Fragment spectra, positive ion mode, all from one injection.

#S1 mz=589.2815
strong (>30%): 187.1078 [C8H15N2O3+] 202.0829 [C7H12N3O4+] 285.1184 286.1049
medium (5-30%): 86.0945 [C5H12N+] 105.0652 [C3H9N2O2+] 183.1140 [C9H15N2O2+] 185.0573 188.1115 200.0559 201.1246 [C9H17N2O3+] 203.0644 258.1106 268.0931 [C11H14N3O5+] 269.0782 303.1308 304.1118 357.1768
Annotation?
Best ion formula, uncertain: C24H41N6O11+. Confidence 0.55. Eluted at 1.0 min.

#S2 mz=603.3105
strong (>30%): 244.1291 [C10H18N3O4+]
medium (5-30%): 136.0750 [C8H10NO+] 147.0767 [C5H11N2O3+] 169.1345 [C9H17N2O+] 197.1291 [C10H17N2O2+] 198.1313 227.1025 233.1279 [C13H17N2O2+] 245.1338 261.1213 407.1932 603.3146 [C29H43N6O8+ precursor]
weak (<5%): 129.1024 130.0513 226.1210 234.1302 360.1884 408.1944
What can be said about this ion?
[M+H]+ of C29H42N6O8; probably CC(C)C(N)C(=O)N1CCCC1C(=O)NC(Cc1ccc(O)cc1)C(=O)N1CCCC1C(=O)NC(CCC(N)=O)C(=O)O or a near isomer. Likely class: Polypeptides. Confidence 0.78. Eluted at 2.6 min.
Possible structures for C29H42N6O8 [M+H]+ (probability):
CC(C)C(N)C(=O)N1CCCC1C(=O)NC(Cc1ccc(O)cc1)C(=O)N1CCCC1C(=O)NC(CCC(N)=O)C(=O)O: 0.78
none of these: 0.22

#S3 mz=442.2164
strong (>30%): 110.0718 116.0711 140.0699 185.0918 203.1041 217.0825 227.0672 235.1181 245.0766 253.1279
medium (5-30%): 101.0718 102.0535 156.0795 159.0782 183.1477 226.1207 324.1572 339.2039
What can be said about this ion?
Small ions: 116.0711 C5H10NO2+, 102.0535 C4H8NO2+, 101.0718 C4H9N2O+. Candidate ion formulas, none certain: C24H32N3O3S+ 0.23. Eluted at 2.7 min.

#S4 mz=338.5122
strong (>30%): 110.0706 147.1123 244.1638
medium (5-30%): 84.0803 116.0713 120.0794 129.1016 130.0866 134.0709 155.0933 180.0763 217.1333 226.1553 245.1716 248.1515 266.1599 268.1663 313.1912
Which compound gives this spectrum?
Small ions: 116.0713 C5H10NO2+, 84.0803 C5H10N+. Eluted at 2.5 min.

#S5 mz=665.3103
strong (>30%): 136.0755 [C8H10NO+] 203.1022 300.1569 435.2208
medium (5-30%): 86.0948 [C5H12N+] 159.0778 [C6H11N2O3+] 229.1173 235.1162 244.1298 [C10H18N3O4+] 261.1222 272.1625 305.1217 350.1373 366.1666 418.1965 436.2281 463.2173 665.3131 [C30H45N6O11+ precursor]
Best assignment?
C30H45N6O11+; most likely C30H44N6O11 as [M+H]+. No structure assigned. Confidence 0.75. Eluted at 2.6 min.

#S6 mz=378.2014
strong (>30%): 136.0754 [C8H10NO+]
medium (5-30%): 116.0701 [C5H10NO2+] 235.1398
weak (<5%): 84.0422 91.0458 96.0824 137.0866 147.1117 170.0603 174.0741 176.0830 188.1851 190.1256 209.1115 225.0948 238.9911 241.1008 302.1376
What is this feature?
[M+H]+ of C19H27N3O5; probably Tyr-Val-Pro, CC(C)C(NC(=O)C(N)Cc1ccc(O)cc1)C(=O)N1CCCC1C(=O)O or a near isomer. Confidence 0.76. Eluted at 2.2 min.
Possible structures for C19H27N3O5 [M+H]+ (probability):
Tyr-Val-Pro, CC(C)C(NC(=O)C(N)Cc1ccc(O)cc1)C(=O)N1CCCC1C(=O)O: 0.76
none of these: 0.24

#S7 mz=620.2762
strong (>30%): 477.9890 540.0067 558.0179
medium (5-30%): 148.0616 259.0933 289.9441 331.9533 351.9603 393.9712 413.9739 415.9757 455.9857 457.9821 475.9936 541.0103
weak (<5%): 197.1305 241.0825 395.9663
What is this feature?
Composition C25H42N5O13+; not identified further. This scan alone may not settle the call. Much of the strong signal is not assigned to this ion. Eluted at 0.8 min.

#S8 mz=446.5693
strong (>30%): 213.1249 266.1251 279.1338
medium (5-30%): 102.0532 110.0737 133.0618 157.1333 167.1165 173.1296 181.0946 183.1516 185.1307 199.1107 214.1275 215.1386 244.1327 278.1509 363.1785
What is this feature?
Small ions: 102.0532 C4H8NO2+. Eluted at 2.6 min.

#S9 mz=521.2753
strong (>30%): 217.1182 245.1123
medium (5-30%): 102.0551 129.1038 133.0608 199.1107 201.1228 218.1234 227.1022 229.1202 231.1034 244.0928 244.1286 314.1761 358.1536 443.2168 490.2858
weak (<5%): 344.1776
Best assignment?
Small ions: 129.1038 C6H13N2O+, 102.0551 C4H8NO2+. Eluted at 2.6 min.

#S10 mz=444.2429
strong (>30%): 128.1053 185.1270 213.1210
medium (5-30%): 102.0585 110.0705 [C5H8N3+] 110.0973 [C7H12N+] 129.1089 139.1222 [C8H15N2+] 157.1349 [C8H17N2O+] 167.1137 [C4H15N4O3+] 171.1137 [C8H15N2O2+] 181.0619 [C8H9N2O3+] 183.1481 [C10H19N2O+] 195.1131 [C10H15N2O2+] 217.1210 [C14H17O2+] 235.1465 252.1414 [C10H22NO6+] 262.1294 [C11H20NO6+]
What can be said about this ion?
Best ion formula, uncertain: C19H34N5O7+. This spectrum alone may not be enough to confirm it. Confidence 0.67. Eluted at 2.7 min.

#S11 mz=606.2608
strong (>30%): 147.0761 [C5H11N2O3+] 185.0938 197.1316 [C15H17+] 203.1027 [C8H15N2O4+] 217.0819 [C8H13N2O5+] 231.0978 [C9H15N2O5+] 243.1333 [C11H19N2O4+] 244.1301 245.0783 245.1328 346.1241
medium (5-30%): 86.0959 [C5H12N+] 110.0721 [C5H8N3+] 140.0699 [C7H10NO2+] 199.0731 213.0886 215.1396 [C10H19N2O3+] 475.1632 [C18H27N4O11+]
What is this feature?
C24H40N5O13+; most likely C24H39N5O13 as [M+H]+. No structure assigned. Confidence 0.78. Eluted at 2.5 min.

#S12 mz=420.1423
strong (>30%): 146.0269 [C5H8NO2S+]
medium (5-30%): 100.0214 [C4H6NS+] 110.0699 [C5H8N3+] 147.0318 245.0934
weak (<5%): 99.0919 105.0009 112.0908 141.1030 148.0193 148.0616 154.1015 155.0892 172.1095 180.0799 187.1077 188.1011 246.0891
Identity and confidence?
C16H26N3O8S+; most likely C16H25N3O8S as [M+H]+. No structure assigned. Confidence 0.77. Eluted at 2.4 min.

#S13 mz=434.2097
strong (>30%): 188.0709 [C11H10NO2+]
medium (5-30%): 144.0792 [C10H10N+] 146.0598 [C9H8NO+] 147.0633 159.0919 [C10H11N2+] 189.0715 205.0961 [C11H13N2O2+]
weak (<5%): 130.0641 132.0807 143.0722 160.0758 170.0659 187.1443 [C9H19N2O2+] 215.1421
Best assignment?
C22H32N3O4S+; most likely C22H31N3O4S as [M+H]+. No structure assigned. Confidence 0.79. Eluted at 1.1 min.

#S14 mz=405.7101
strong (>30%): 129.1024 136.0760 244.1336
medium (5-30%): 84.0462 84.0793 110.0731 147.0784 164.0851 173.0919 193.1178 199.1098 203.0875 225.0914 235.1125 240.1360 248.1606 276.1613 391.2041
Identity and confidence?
Small ions: 84.0793 C5H10N+, 84.0462 C4H6NO+. Eluted at 2.6 min.

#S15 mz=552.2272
strong (>30%): 136.0754 [C8H10NO+] 203.1041 [C8H15N2O4+]
medium (5-30%): 119.0491 [C8H7O+] 159.0750 187.0723 [C7H11N2O4+] 204.1051
weak (<5%): 111.0777 137.0829 188.0658 192.0334 225.1325 233.1276 [C13H17N2O2+] 235.1484 259.0992 285.1155 314.0967 324.1559 366.1719
Which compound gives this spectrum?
Tentatively CC(NC(=O)C(N)CC(=O)O)C(=O)NC(Cc1ccc(O)cc1)C(=O)N1CCCC1C(=O)NC(CO)C(=O)O or a related isomer (C24H33N5O10, [M+H]+). Confidence 0.51. Eluted at 1.4 min.
Possible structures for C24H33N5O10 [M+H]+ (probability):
CC(NC(=O)C(N)CC(=O)O)C(=O)NC(Cc1ccc(O)cc1)C(=O)N1CCCC1C(=O)NC(CO)C(=O)O: 0.23
NCC(=O)NC(CCC(=O)O)C(=O)NC(Cc1ccc(O)cc1)C(=O)N1CCCC1C(=O)NC(CO)C(=O)O (in silico): 0.03
none of these: 0.74

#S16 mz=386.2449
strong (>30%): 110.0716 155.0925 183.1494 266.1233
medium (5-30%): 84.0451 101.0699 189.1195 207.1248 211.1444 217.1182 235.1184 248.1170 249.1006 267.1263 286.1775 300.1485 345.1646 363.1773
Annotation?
Small ions: 101.0699 C4H9N2O+, 84.0451 C4H6NO+. Eluted at 2.4 min.

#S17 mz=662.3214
strong (>30%): 244.1285 306.1194
medium (5-30%): 143.1163 147.0771 [C5H11N2O3+] 185.0936 [C8H13N2O3+] 203.1079 [C13H15O2+] 215.0988 217.0813 217.1219 227.0988 249.1024 259.1029 307.1232 318.1229 374.1214 391.2079 392.2121 419.2029
Annotation?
C29H44N9O9+; most likely C29H43N9O9 as [M+H]+. No structure assigned. Likely class: Polypeptides. This scan alone may not settle the call. Confidence 0.87. Eluted at 2.5 min.
Possible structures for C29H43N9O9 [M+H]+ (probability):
CC(C)CC(NC(=O)CNC(=O)C(Cc1cnc[nH]1)NC(=O)C1CCC(=O)N1)C(=O)N1CCCC1C(=O)NC(CCC(N)=O)C(=O)O (in silico): 0.09
CCC(C)C(NC(=O)CNC(=O)C(Cc1cnc[nH]1)NC(=O)C1CCC(=O)N1)C(=O)N1CCCC1C(=O)NC(CCC(N)=O)C(=O)O (in silico): 0.07
none of these: 0.84

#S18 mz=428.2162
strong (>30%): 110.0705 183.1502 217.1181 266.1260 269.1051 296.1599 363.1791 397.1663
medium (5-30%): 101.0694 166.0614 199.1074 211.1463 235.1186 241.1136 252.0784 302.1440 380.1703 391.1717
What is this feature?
Small ions: 101.0694 C4H9N2O+. Candidate ion formulas, none certain: C23H30N3O5+ 0.09. Eluted at 2.6 min.

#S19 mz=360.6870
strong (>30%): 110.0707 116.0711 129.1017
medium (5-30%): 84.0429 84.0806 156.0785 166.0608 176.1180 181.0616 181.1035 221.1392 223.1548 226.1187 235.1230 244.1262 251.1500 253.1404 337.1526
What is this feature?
Small ions: 116.0711 C5H10NO2+, 84.0806 C5H10N+. Eluted at 2.3 min.

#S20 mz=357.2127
strong (>30%): 84.0441 [C4H6NO+] 86.0947 [C5H12N+] 115.0868 [C5H11N2O+] 129.1031 [C6H13N2O+] 130.0493 [C5H8NO3+] 181.0597 [C8H9N2O3+] 226.1177 [C10H16N3O3+]
medium (5-30%): 84.0816 [C5H10N+] 102.0557 [C4H8NO2+] 132.1016 [C6H14NO2+] 148.0607 [C5H10NO4+] 181.1333 [C10H17N2O+] 183.1520 197.1280 [C10H17N2O2+] 198.1263 [C14H16N+] 201.1221 [C9H17N2O3+] 210.1606 [C11H20N3O+] 228.1716 [C11H22N3O2+]
What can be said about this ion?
Best ion formula, uncertain: C16H29N4O5+. Confidence 0.81. Eluted at 2.7 min.

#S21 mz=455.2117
strong (>30%): 215.1393 [C10H19N2O3+]
medium (5-30%): 84.0460 [C4H6NO+] 84.0817 [C5H10N+] 110.0688 136.0742 147.0783 153.1362 167.0812 [C8H11N2O2+] 169.1353 [C9H17N2O+] 181.0962 [C9H13N2O2+] 181.1375 195.0764 [C9H11N2O3+] 213.0871 [C9H13N2O4+] 216.1406 241.0829 244.1275 [C10H18N3O4+] 292.1227 341.1867
Which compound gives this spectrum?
C20H31N4O8+; most likely C20H30N4O8 as [M+H]+. No structure assigned. This scan alone may not settle the call. Confidence 0.86. Eluted at 2.3 min.
Possible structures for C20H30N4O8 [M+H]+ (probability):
CC(C)C(NC(=O)C1CCCN1C(=O)C(CCC(=O)O)NC(=O)C1CCC(=O)N1)C(=O)O (in silico): 0.13
none of these: 0.87

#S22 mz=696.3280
strong (>30%): 696.3340 [C32H47N7NaO9+ precursor]
medium (5-30%): 102.0563 [C4H8NO2+] 148.0580 169.1354 [C9H17N2O+] 201.1259 211.1524 217.1198 223.1121 [C16H15O+] 230.1133 231.0956 233.1294 244.1304 259.0936 314.1698 568.2676 622.0057 651.3136 [C31H44N6NaO8+ (CH3NO lost)] 652.3669
Annotation?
C32H47N7NaO9+; most likely C32H47N7O9 as [M+Na]+. No structure assigned. Another ion of the same compound would help confirm this. Confidence 0.89. Eluted at 2.7 min.

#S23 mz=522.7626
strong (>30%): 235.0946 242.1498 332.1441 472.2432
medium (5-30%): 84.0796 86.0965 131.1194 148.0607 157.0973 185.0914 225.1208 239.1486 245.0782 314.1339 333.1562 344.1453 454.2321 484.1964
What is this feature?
Small ions: 131.1194 C6H15N2O+, 86.0965 C5H12N+, 84.0796 C5H10N+. Eluted at 2.4 min.

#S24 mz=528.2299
strong (>30%): 203.1020 [C8H15N2O4+]
medium (5-30%): 86.0980 [C5H12N+] 102.0539 [C4H8NO2+] 110.0753 144.0879 157.1353 [C8H17N2O+] 171.0747 181.0941 [C4H13N4O4+] 183.0775 [C8H11N2O3+] 183.1486 [C10H19N2O+] 204.1093 [C6H14N5O3+] 213.1231 [C10H17N2O3+] 235.1220 [C16H15N2+] 242.1475 244.1671 314.1696 341.2229 [C21H29N2O2+] 382.1412
Best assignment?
Best ion formula, uncertain: C22H34N5O10+. This scan alone may not settle the call. Confidence 0.72. Eluted at 2.4 min.

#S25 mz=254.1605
strong (>30%): 98.0603 [C5H8NO+] 125.0703 [C6H9N2O+] 167.1176 [C9H15N2O+ (C2H5N3O lost)] 195.1130 [C10H15N2O2+ (CH5N3 lost)]
medium (5-30%): 97.0741 [C5H9N2+] 99.0659 122.0965 [C8H12N+] 154.0733 [C5H8N5O+] 166.1327 [C9H16N3+ (C2H4N2O2 lost)] 168.1198 194.1273 [C10H16N3O+ (CH4N2O lost)] 196.1140
weak (<5%): 110.0727 112.0843 126.0763 149.1069 193.0937 220.1059
Identity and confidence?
Tentatively Verpacamide A, NC(N)=NCCCC1NC(=O)C2CCCN2C1=O or a related isomer (C11H19N5O2, [M+H]+). Likely class: Carboxylic acids and derivatives. Confidence 0.66. Eluted at 0.4 min.
Possible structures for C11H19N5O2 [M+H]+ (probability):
Verpacamide A, NC(N)=NCCCC1NC(=O)C2CCCN2C1=O: 0.66
none of these: 0.34

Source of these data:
MS platform: maXis
Time: 0 h
Setting: bioreactor
Dataset: Bile Acid Bioreactor Samples
Keywords: Bile Acids
MassIVE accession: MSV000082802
